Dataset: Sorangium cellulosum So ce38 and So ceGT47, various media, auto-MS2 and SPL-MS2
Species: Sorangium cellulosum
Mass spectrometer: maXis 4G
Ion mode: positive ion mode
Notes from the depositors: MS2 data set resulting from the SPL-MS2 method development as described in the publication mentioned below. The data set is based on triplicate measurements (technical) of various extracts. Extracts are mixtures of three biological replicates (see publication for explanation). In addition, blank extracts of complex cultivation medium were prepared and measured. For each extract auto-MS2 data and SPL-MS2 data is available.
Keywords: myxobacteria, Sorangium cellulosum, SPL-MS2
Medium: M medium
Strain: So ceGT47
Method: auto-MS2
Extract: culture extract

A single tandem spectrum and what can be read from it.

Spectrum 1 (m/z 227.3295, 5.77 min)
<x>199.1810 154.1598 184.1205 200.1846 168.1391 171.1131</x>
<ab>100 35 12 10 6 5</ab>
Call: Formula: undetermined. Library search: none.
